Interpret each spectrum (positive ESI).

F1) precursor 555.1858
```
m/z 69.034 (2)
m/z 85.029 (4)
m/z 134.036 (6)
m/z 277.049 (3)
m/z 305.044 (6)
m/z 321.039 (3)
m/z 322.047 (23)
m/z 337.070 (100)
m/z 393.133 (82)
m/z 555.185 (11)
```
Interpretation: Ion C29H31O11+, likely [M+H]+ of C29H30O11; structure open. Collision energy 27.5.
Assigned peaks: 322.047 = C18H10O6+•; 337.070 = C19H13O6+; 393.133 = C23H21O6+ (loss of C6H10O5); 555.185 = precursor

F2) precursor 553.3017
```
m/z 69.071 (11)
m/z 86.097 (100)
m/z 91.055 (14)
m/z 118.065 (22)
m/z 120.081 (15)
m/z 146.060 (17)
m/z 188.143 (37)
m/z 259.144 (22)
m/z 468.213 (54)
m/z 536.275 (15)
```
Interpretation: Ion C30H41N4O6+, likely [M+H]+ of C30H40N4O6; structure open. Collision energy 27.5.
Assigned peaks: 69.071 = C5H9+; 86.097 = C5H12N+; 91.055 = C7H7+; 118.065 = C8H8N+; 120.081 = C8H10N+; 146.060 = C9H8NO+; 188.143 = C13H18N+; 259.144 = C15H19N2O2+; 468.213 = C25H30N3O6+ (loss of C5H11N); 536.275 = C30H38N3O6+ (loss of NH3)

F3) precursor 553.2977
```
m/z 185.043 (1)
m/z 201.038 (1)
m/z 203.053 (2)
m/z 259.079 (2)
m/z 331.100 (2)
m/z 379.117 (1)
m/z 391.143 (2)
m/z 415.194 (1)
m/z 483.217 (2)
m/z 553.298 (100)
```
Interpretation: Ion formula probably C27H46NaO10+. Collision energy 27.5.
Assigned peaks: 185.043 = C6H10NaO5+; 201.038 = C6H10NaO6+; 203.053 = C6H12NaO6+; 259.079 = C9H16NaO7+; 331.100 = C12H20NaO9+; 415.194 = C18H32NaO9+ (loss of C9H14O); 553.298 = precursor

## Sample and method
Source given for the study: Ormosia hosiei
MS platform: Q Exactive
Title: Reference metabolome of Ormosia hosiei, several tissues, redundant spectra removed
